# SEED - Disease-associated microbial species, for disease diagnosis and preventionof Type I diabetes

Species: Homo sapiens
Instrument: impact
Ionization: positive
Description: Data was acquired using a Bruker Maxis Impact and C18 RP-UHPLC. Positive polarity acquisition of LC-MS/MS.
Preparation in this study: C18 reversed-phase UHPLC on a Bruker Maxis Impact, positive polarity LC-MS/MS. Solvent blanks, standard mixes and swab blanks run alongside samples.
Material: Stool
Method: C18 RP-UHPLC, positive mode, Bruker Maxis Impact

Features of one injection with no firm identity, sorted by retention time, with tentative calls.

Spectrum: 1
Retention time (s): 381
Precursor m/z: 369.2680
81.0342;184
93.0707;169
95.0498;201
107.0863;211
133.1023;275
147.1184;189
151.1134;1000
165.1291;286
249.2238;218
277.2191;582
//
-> Probably MG 18:3;O, C21H36O5, as [M+H]+. (p = 0.73).
Fragment ions: 81.0342 C5H5O+; 93.0707 C7H9+; 95.0498 C6H7O+; 107.0863 C8H11+; 133.1023 C10H13+; 147.1184 C11H15+; 151.1134 C10H15O+; 165.1291 C11H17O+; 249.2238 C17H29O+; 277.2191 C18H29O2+ (C3H8O3 lost)

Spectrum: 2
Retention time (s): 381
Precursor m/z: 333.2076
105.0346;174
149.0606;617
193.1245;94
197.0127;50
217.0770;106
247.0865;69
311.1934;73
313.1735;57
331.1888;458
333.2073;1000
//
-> Tentative composition C18H30NaO4+. Another ion of the same compound would help confirm this. (p = 0.61).
Fragment ions: 105.0346 C7H5O+; 149.0606 C9H9O2+; 193.1245 C12H17O2+; 333.2073 precursor

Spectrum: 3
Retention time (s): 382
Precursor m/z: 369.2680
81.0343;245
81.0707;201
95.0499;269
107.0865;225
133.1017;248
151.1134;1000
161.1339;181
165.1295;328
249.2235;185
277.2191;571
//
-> Probably MG 18:3;O, C21H36O5, as [M+H]+. (p = 0.73).
Fragment ions: 81.0343 C5H5O+; 81.0707 C6H9+; 95.0499 C6H7O+; 107.0865 C8H11+; 133.1017 C10H13+; 151.1134 C10H15O+; 161.1339 C12H17+; 165.1295 C11H17O+; 249.2235 C17H29O+; 277.2191 C18H29O2+ (C3H8O3 lost)

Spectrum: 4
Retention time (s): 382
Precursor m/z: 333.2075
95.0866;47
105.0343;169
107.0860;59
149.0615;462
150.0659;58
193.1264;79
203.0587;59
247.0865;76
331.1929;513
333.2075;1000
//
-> Tentative composition C18H30NaO4+. Another ion of the same compound would help confirm this.

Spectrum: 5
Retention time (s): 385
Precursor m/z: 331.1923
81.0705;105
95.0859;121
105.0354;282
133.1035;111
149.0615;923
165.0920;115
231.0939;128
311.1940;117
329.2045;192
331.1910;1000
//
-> C18H28NaO4+; most likely C18H28O4 as [M+Na]+. No structure assigned. Another ion of the same compound would help confirm this. (p = 0.83).
Fragment ions: 81.0705 C6H9+; 95.0859 C7H11+; 105.0354 C7H5O+; 149.0615 C9H9O2+; 165.0920 C10H13O2+; 331.1910 precursor

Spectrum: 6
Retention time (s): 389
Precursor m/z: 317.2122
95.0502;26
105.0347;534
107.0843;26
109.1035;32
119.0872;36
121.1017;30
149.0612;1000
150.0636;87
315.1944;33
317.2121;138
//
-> Candidate ion formulas, none certain: C18H30NaO3+, score 0.08.

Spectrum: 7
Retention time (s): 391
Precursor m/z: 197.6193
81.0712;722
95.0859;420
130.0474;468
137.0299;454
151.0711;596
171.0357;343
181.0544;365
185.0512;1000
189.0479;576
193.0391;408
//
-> No annotation.

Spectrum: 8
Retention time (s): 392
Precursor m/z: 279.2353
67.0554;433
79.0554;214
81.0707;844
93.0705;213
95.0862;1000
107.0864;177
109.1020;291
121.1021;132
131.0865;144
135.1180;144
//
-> Probably FA 18:3, C18H30O2, as [M+H]+. (p = 0.81).
Fragment ions: 67.0554 C5H7+; 79.0554 C6H7+; 81.0707 C6H9+; 93.0705 C7H9+; 95.0862 C7H11+; 107.0864 C8H11+; 109.1020 C8H13+; 121.1021 C9H13+; 131.0865 C10H11+; 135.1180 C10H15+

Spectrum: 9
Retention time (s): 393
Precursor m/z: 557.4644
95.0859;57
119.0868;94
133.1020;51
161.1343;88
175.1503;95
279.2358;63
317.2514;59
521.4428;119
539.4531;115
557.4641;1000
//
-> Tentative composition C36H61O4+. (p = 0.89).
Fragment ions: 95.0859 C7H11+; 119.0868 C9H11+; 133.1020 C10H13+; 161.1343 C12H17+; 175.1503 C13H19+; 317.2514 C21H33O2+

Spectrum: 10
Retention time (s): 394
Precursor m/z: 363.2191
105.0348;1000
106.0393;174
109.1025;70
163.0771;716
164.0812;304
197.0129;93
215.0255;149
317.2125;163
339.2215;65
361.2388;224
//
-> Neutral losses: CH2O2 to 317.2125. Low-mass fragments fit 109.1025 C8H13+.

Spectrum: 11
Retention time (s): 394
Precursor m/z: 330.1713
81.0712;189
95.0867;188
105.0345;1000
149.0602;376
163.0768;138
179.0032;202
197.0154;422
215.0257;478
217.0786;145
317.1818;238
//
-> Low-mass fragments fit 95.0867 C7H11+, 81.0712 C6H9+. Candidate ion formulas, none certain: C16H28NO4S+, score 0.11.

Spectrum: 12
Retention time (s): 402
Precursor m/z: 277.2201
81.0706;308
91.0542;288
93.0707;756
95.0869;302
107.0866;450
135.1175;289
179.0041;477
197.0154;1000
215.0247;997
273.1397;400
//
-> Composition C18H29O2+; not identified further.

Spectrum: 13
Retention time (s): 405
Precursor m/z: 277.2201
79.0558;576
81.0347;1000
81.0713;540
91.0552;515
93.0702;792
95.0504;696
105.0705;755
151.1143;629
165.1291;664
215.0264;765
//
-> Composition C18H29O2+; not identified further. A better scan would help confirm this. (p = 0.95).
Fragment ions: 79.0558 C6H7+; 81.0347 C5H5O+; 81.0713 C6H9+; 91.0552 C7H7+; 93.0702 C7H9+; 95.0504 C6H7O+; 105.0705 C8H9+; 165.1291 C11H17O+

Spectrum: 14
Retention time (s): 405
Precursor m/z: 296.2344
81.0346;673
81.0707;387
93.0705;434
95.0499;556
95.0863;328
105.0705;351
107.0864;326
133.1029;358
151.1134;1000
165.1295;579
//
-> Candidate ion formulas, none certain: C16H30N3O2+, score 0.72. If right, neutral C16H29N3O2, [M+H]+. Under C16H30N3O2+: main product ions: 165.1295 C11H17O+, 151.1134 C10H15O+, 133.1029 C10H13+, 107.0864 C8H11+, 105.0705 C8H9+, 95.0863 C7H11+, 95.0499 C6H7O+, 93.0705 C7H9+, 81.0707 C6H9+, 81.0346 C5H5O+.

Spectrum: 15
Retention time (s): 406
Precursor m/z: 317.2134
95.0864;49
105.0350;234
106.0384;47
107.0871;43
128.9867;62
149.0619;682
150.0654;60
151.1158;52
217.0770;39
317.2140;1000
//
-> Tentative composition C20H29O3+.
